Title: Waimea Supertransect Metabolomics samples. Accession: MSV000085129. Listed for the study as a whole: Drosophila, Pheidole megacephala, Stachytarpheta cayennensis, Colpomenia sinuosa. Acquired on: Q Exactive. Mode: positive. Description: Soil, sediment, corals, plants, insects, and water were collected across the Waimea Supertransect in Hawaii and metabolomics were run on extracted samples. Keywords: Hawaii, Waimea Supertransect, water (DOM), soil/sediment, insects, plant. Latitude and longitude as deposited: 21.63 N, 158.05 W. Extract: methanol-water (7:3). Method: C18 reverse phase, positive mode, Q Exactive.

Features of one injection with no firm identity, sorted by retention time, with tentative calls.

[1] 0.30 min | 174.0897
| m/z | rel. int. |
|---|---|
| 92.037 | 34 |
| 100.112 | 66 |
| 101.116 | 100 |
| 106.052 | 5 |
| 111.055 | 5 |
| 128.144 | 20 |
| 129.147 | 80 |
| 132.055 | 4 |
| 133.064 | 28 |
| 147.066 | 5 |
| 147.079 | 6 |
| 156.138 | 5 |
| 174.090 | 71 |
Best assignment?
Low-mass fragments fit 147.066 C6H11O4+.

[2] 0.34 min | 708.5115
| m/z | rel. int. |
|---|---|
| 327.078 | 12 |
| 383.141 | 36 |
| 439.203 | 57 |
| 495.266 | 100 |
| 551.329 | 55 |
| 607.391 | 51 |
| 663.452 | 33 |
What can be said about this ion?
Ranked ion formulas (unconfirmed): C37H76NO7P2+ 0.09.

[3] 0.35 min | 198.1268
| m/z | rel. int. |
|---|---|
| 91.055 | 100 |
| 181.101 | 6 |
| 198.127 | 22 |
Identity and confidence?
Ion formula probably C14H16N+. Likely class: Benzene and substituted derivatives. This scan alone may not settle the call. Estimated probability 0.89.
Fragment ions: 91.055 C7H7+; 198.127 precursor

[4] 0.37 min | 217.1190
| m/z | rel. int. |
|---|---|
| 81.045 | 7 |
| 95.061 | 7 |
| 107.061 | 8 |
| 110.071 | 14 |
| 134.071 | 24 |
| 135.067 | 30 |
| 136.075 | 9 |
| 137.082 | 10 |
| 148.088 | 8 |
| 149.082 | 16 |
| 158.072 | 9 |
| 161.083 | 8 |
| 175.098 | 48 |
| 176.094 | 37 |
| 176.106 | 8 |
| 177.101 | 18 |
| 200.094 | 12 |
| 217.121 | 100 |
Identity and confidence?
Ion formula probably C10H13N6+. Estimated probability 0.74.
Fragment ions: 81.045 C4H5N2+; 95.061 C5H7N2+; 107.061 C6H7N2+; 110.071 C5H8N3+; 134.071 C7H8N3+ (loss of C3H5N3); 135.067 C6H7N4+ (loss of C4H6N2); 136.075 C6H8N4+•; 137.082 C6H9N4+ (loss of C4H4N2); 148.088 C8H10N3+ (loss of C2H3N3); 149.082 C7H9N4+ (loss of C3H4N2); 158.072 C9H8N3+ (loss of CH5N3); 161.083 C8H9N4+ (loss of C2H4N2); 175.098 C9H11N4+ (loss of CH2N2); 176.094 C8H10N5+ (loss of C2H3N); 176.106 C9H12N4+•; 177.101 C8H11N5+•; 200.094 C10H10N5+ (loss of NH3); 217.121 precursor

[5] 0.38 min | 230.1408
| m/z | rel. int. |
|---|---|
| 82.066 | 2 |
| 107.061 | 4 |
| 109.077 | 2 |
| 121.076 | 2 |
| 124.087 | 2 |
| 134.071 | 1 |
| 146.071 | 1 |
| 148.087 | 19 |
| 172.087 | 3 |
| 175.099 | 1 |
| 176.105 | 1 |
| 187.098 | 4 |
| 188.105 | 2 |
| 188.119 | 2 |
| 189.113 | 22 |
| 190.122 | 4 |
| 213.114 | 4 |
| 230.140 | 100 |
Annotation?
Ion formula probably C12H16N5+. Estimated probability 0.70.
Fragment ions: 82.066 C5H8N+; 107.061 C6H7N2+; 109.077 C6H9N2+; 121.076 C7H9N2+; 124.087 C6H10N3+; 134.071 C7H8N3+ (loss of C5H8N2); 148.087 C8H10N3+ (loss of C4H6N2); 172.087 C10H10N3+ (loss of C2H6N2); 175.099 C9H11N4+ (loss of C3H5N); 187.098 C10H11N4+ (loss of C2H5N); 188.119 C11H14N3+ (loss of CH2N2); 189.113 C10H13N4+ (loss of C2H3N); 190.122 C10H14N4+•; 213.114 C12H13N4+ (loss of NH3); 230.140 precursor

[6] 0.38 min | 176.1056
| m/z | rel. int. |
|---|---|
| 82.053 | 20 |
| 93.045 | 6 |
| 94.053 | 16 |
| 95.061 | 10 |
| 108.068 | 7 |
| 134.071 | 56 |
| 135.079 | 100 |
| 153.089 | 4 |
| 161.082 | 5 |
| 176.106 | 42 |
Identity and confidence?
Low-mass fragments fit 134.071 C7H8N3+.

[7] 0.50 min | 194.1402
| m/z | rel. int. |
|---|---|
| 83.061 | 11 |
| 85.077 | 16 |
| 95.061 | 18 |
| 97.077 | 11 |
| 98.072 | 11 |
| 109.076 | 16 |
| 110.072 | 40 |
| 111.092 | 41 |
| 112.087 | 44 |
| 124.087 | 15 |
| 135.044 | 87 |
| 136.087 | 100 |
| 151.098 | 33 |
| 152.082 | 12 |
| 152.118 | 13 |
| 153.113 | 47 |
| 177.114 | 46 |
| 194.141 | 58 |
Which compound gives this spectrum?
Ion formula probably C9H16N5+. Estimated probability 0.83.
Fragment ions: 83.061 C4H7N2+; 85.077 C4H9N2+; 95.061 C5H7N2+ (loss of C4H9N3); 97.077 C5H9N2+ (loss of C4H7N3); 98.072 C4H8N3+ (loss of C5H8N2); 109.076 C6H9N2+ (loss of C3H7N3); 110.072 C5H8N3+ (loss of C4H8N2); 111.092 C6H11N2+ (loss of C3H5N3); 112.087 C5H10N3+ (loss of C4H6N2); 124.087 C6H10N3+ (loss of C3H6N2); 136.087 C7H10N3+ (loss of C2H6N2); 151.098 C7H11N4+ (loss of C2H5N); 152.118 C8H14N3+ (loss of CH2N2); 153.113 C7H13N4+ (loss of C2H3N); 194.141 precursor

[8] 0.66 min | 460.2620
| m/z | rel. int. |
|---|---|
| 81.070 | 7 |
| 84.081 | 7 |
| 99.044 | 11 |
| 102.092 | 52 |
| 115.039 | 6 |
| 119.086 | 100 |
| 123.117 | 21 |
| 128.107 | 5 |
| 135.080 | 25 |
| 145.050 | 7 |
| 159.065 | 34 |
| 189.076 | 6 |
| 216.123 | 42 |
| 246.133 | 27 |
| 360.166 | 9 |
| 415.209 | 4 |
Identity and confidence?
Low-mass fragments fit 123.117 C9H15+, 119.086 C9H11+, 115.039 C5H7O3+, 102.092 C5H12NO+, 99.044 C5H7O2+, 84.081 C5H10N+, 81.070 C6H9+.

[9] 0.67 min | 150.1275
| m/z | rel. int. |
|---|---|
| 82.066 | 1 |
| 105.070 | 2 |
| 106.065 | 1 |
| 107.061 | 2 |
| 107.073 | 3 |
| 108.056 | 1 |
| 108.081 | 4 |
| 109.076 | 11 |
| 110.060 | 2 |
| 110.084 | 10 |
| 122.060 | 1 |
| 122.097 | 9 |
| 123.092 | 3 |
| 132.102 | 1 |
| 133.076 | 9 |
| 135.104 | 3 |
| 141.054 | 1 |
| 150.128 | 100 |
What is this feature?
Ion formula C10H16N+; adduct and structure open.

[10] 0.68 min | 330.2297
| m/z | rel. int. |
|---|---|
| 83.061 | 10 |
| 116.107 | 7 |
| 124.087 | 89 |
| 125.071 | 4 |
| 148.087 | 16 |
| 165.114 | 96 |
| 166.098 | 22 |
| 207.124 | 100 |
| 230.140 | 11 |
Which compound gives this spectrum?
Low-mass fragments fit 166.098 C8H12N3O+, 148.087 C8H10N3+, 124.087 C6H10N3+, 116.107 C6H14NO+, 83.061 C4H7N2+.

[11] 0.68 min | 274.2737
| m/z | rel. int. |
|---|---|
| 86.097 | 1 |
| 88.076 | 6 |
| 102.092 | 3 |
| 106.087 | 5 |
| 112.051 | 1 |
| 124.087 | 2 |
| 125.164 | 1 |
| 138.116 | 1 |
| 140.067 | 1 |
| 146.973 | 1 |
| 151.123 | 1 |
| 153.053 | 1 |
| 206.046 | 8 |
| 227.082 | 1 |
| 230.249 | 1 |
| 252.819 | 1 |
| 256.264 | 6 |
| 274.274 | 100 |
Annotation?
Ion formula C16H36NO2+; adduct and structure open. Estimated probability 0.98.
Fragment ions: 86.097 C5H12N+; 88.076 C4H10NO+; 102.092 C5H12NO+; 106.087 C4H12NO2+; 230.249 C14H32NO+ (loss of C2H4O); 256.264 C16H34NO+ (loss of H2O); 274.274 precursor

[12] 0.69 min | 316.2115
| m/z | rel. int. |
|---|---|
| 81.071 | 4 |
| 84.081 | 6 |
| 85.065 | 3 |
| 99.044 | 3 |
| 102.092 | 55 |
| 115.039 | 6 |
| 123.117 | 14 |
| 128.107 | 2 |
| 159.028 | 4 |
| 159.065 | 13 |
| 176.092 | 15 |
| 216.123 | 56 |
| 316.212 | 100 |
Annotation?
Tentatively COC(=O)CCC(=O)OCCN1C(C)(C)CC(O)CC1(C)C (C16H29NO5, [M+H]+). Likely class: Fatty Acyls. Estimated probability 0.62.
Fragment ions: 81.071 C6H9+; 84.081 C5H10N+; 85.065 C5H9O+; 99.044 C5H7O2+; 102.092 C5H12NO+; 115.039 C5H7O3+; 123.117 C9H15+; 128.107 C7H14NO+; 159.065 C7H11O4+; 176.092 C7H14NO4+; 216.123 C10H18NO4+; 316.212 precursor
Structure candidates for C16H29NO5 [M+H]+, most likely first: COC(=O)CCC(=O)OCCN1C(C)(C)CC(O)CC1(C)C 0.62; C=C(CC(=O)OC)OOCCN1C(C)(C)CC(O)CC1(C)C 0.07; COC(=O)CCC(=O)OCCN1C(C)(C)CCC(O)C1(C)C 0.05; not listed 0.26

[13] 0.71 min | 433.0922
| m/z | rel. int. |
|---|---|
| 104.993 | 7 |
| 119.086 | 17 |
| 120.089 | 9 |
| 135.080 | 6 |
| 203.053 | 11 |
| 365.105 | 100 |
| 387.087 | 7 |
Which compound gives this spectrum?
Low-mass fragments fit 119.086 C9H11+.

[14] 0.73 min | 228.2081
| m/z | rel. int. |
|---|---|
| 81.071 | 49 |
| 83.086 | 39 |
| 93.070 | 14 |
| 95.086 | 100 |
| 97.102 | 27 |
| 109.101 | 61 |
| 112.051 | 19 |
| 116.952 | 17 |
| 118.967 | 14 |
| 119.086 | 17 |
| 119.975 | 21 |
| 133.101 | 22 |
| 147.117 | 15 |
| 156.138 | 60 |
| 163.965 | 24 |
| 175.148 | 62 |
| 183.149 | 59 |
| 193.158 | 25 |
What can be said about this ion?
Ion formula probably C12H26N3O+. The call may need more than this one scan. Estimated probability 0.62.
Fragment ions: 81.071 C6H9+; 83.086 C6H11+; 93.070 C7H9+; 95.086 C7H11+; 97.102 C7H13+; 109.101 C8H13+; 119.086 C9H11+; 156.138 C9H18NO+ (loss of C3H8N2); 183.149 C10H19N2O+ (loss of C2H7N)

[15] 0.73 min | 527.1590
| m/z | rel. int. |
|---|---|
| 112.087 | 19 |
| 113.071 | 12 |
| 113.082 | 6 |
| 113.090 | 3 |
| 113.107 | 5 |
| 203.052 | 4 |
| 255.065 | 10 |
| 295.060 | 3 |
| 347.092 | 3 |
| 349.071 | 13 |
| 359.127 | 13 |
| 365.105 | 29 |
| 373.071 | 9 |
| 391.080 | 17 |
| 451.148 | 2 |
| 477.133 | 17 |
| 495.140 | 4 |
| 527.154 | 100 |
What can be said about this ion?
Low-mass fragments fit 113.107 C6H13N2+, 113.082 C4H9N4+, 113.071 C5H9N2O+, 112.087 C5H10N3+.

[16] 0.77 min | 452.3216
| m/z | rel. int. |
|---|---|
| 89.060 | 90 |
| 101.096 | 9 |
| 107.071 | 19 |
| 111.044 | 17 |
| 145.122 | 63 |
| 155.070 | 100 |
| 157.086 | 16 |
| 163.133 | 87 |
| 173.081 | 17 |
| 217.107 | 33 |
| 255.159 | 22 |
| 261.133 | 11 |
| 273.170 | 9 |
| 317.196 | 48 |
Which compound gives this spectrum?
Likely Bis[2-(2-butoxyethoxy)ethyl] hexandioate, CCCCOCCOCCOC(=O)CCCCC(=O)OCCOCCOCCCC (C22H42O8, [M+NH4]+). Estimated probability 0.71.
Fragment ions: 89.060 C4H9O2+; 101.096 C6H13O+ (*CCOCCCC); 107.071 C4H11O3+; 111.044 C6H7O2+; 145.122 C8H17O2+ (*CCOCCOCCCC); 155.070 C8H11O3+; 157.086 C8H13O3+; 163.133 C8H19O3+ (*OCCOCCOCCCC); 173.081 C8H13O4+; 217.107 C10H17O5+
Structure candidates for C22H42O8 [M+NH4]+, most likely first: Bis[2-(2-butoxyethoxy)ethyl] hexandioate, CCCCOCCOCCOC(=O)CCCCC(=O)OCCOCCOCCCC 0.71; bis[2-(2-butoxyethoxy)ethyl] 2-propylpropanedioate, CCCCOCCOCCOC(=O)C(CCC)C(=O)OCCOCCOCCCC 0.03; not listed 0.26

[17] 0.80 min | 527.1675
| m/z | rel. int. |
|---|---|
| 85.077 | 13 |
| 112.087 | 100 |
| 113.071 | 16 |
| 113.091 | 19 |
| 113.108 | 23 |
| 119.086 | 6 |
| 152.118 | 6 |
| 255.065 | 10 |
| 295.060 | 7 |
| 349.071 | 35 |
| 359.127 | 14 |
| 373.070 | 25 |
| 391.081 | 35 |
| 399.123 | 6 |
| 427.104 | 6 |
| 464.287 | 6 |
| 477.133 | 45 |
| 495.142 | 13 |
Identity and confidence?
Losses from the precursor: CH4O to 495.142. Low-mass fragments fit 119.086 C9H11+, 113.108 C6H13N2+, 113.071 C5H9N2O+, 112.087 C5H10N3+, 85.077 C4H9N2+.

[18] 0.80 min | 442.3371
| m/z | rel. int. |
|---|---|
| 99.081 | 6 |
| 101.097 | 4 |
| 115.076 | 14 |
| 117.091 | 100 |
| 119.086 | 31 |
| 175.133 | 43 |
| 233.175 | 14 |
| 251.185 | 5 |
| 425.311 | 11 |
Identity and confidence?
[M+NH4]+ of C21H44O8; probably PPG (7), CC(O)COC(C)COC(C)COC(C)COC(C)COC(C)COC(C)CO or a near isomer. Likely class: Organooxygen compounds. Estimated probability 0.86.
Fragment ions: 99.081 C6H11O+; 101.097 C6H13O+; 115.076 C6H11O2+; 117.091 C6H13O2+; 119.086 C9H11+; 175.133 C9H19O3+; 233.175 C12H25O4+; 251.185 C12H27O5+
Structure candidates for C21H44O8 [M+NH4]+, most likely first: PPG (7), CC(O)COC(C)COC(C)COC(C)COC(C)COC(C)COC(C)CO 0.37; CC(O)COCC(C)OCC(C)OCC(C)OCC(C)OCC(C)OCC(C)O 0.04; not listed 0.59

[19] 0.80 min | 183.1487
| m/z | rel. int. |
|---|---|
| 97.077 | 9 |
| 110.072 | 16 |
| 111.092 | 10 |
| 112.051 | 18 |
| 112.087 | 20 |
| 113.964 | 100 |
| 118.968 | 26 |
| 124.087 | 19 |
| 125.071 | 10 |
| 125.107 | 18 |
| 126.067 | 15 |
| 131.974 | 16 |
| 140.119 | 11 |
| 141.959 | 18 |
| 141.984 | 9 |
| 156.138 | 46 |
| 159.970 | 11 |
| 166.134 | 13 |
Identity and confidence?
Ion formula C10H19N2O+; adduct and structure open. This scan alone may not settle the call. Some main peaks are unassigned, so the spectrum may be mixed.

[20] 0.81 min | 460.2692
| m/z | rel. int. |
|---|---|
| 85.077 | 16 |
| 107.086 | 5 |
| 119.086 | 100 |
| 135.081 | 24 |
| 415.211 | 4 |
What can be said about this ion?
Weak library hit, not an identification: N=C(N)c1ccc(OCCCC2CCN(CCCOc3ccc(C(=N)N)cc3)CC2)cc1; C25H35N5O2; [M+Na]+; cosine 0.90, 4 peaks. Low-mass fragments fit 119.086 C9H11+, 107.086 C8H11+, 85.077 C4H9N2+.

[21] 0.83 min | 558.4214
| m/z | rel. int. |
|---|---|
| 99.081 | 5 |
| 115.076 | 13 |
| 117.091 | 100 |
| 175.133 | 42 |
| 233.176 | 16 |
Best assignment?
[M+NH4]+ of C27H56O10; a weak lead is PPG (9), CC(O)COC(C)COC(C)COC(C)COC(C)COC(C)COC(C)COC(C)COC(C)CO or something close to it. Likely class: Organooxygen compounds. Estimated probability 0.66.
Fragment ions: 99.081 C6H11O+; 115.076 C6H11O2+; 117.091 C6H13O2+; 175.133 C9H19O3+; 233.176 C12H25O4+
Structure candidates for C27H56O10 [M+NH4]+, most likely first: PPG (9), CC(O)COC(C)COC(C)COC(C)COC(C)COC(C)COC(C)COC(C)COC(C)CO 0.33; not listed 0.67

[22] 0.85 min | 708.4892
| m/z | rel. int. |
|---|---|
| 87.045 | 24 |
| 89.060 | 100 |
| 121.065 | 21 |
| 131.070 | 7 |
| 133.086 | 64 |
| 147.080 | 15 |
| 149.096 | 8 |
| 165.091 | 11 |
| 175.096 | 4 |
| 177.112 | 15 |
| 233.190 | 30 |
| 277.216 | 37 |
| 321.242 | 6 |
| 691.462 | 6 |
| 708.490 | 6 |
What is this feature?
Tentatively Octoxynol-11, CC(C)(C)CC(C)(C)c1ccc(OCCOCCOCCOCCOCCOCCOCCOCCOCCOCCOCCO)cc1 (C36H66O12, [M+NH4]+). Estimated probability 0.58.
Fragment ions: 87.045 C4H7O2+; 89.060 C4H9O2+; 121.065 C8H9O+; 131.070 C6H11O3+; 133.086 C6H13O3+; 147.080 C10H11O+; 149.096 C10H13O+; 165.091 C10H13O2+; 175.096 C8H15O4+; 177.112 C8H17O4+; 708.490 precursor
Structure candidates for C36H66O12 [M+NH4]+, most likely first: Octoxynol-11, CC(C)(C)CC(C)(C)c1ccc(OCCOCCOCCOCCOCCOCCOCCOCCOCCOCCOCCO)cc1 0.58; CCCCCCCCc1ccc(OCCOCCOCCOCCOCCOCCOCCOCCOCCOCCOCCO)cc1 0.08; not listed 0.34

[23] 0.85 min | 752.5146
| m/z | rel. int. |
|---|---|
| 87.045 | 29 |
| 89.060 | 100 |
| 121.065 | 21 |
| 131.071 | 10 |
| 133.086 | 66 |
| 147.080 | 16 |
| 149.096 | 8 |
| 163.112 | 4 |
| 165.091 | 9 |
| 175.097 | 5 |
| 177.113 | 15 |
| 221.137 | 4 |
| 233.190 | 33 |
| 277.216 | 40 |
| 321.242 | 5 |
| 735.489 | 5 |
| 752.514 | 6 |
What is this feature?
Tentatively CC(C)(C)CC(C)(C)c1ccc(OCCOCCOCCOCCOCCOCCOCCOCCOCCOCCOCCOCCO)cc1 (C38H70O13, [M+NH4]+). Likely class: Benzene and substituted derivatives. Estimated probability 0.59.
Fragment ions: 87.045 C4H7O2+; 89.060 C4H9O2+; 121.065 C8H9O+; 131.071 C6H11O3+; 133.086 C6H13O3+; 147.080 C10H11O+; 149.096 C10H13O+; 163.112 C11H15O+; 165.091 C10H13O2+; 175.097 C8H15O4+; 177.113 C8H17O4+; 233.190 C16H25O+; 735.489 C38H71O13+ (loss of NH3); 752.514 precursor
Structure candidates for C38H70O13 [M+NH4]+, most likely first: CC(C)(C)CC(C)(C)c1ccc(OCCOCCOCCOCCOCCOCCOCCOCCOCCOCCOCCOCCO)cc1 0.59; CCCCCCCCc1ccc(OCCOCCOCCOCCOCCOCCOCCOCCOCCOCCOCCOCCO)cc1 0.08; not listed 0.33

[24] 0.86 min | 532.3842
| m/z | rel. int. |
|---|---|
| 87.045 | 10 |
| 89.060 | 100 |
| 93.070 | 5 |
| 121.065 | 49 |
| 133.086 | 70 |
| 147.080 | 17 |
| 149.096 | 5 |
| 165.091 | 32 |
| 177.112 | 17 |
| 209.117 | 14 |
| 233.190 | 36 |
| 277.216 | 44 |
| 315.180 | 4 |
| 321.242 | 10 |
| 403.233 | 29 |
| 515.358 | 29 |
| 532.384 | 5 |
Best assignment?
Likely CC(C)(C)CC(C)(C)c1ccc(OCCOCCOCCOCCOCCOCCOCCO)cc1 (C28H50O8, [M+NH4]+). Likely class: Benzene and substituted derivatives. Estimated probability 0.74.
Fragment ions: 87.045 C4H7O2+; 93.070 C7H9+; 121.065 C8H9O+; 147.080 C10H11O+; 149.096 C10H13O+; 165.091 C10H13O2+; 209.117 C12H17O3+; 233.190 C16H25O+ (*CCOc1ccc(C(C)(C)CC(C)(C)C)cc1); 403.233 C20H35O8+ (*c1ccc(OCCOCCOCCOCCOCCOCCOCCO)cc1); 515.358 C28H51O8+ (loss of NH3); 532.384 precursor
Structure candidates for C28H50O8 [M+NH4]+, most likely first: CC(C)(C)CC(C)(C)c1ccc(OCCOCCOCCOCCOCCOCCOCCO)cc1 0.74; not listed 0.26

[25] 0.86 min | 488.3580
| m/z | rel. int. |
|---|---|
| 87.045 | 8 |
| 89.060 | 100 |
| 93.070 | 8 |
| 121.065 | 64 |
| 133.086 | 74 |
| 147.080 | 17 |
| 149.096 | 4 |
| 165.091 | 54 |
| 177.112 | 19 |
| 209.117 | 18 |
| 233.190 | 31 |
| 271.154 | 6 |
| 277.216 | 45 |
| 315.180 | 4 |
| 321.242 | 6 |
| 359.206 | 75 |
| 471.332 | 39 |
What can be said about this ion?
Likely CC(C)(C)CC(C)(C)c1ccc(OCCOCCOCCOCCOCCOCCO)cc1 (C26H46O7, [M+NH4]+). Likely class: Benzene and substituted derivatives. Estimated probability 0.78.
Fragment ions: 87.045 C4H7O2+; 93.070 C7H9+; 121.065 C8H9O+; 147.080 C10H11O+; 149.096 C10H13O+; 165.091 C10H13O2+; 209.117 C12H17O3+; 233.190 C16H25O+ (*CCOc1ccc(C(C)(C)CC(C)(C)C)cc1)
Structure candidates for C26H46O7 [M+NH4]+, most likely first: CC(C)(C)CC(C)(C)c1ccc(OCCOCCOCCOCCOCCOCCO)cc1 0.78; not listed 0.22
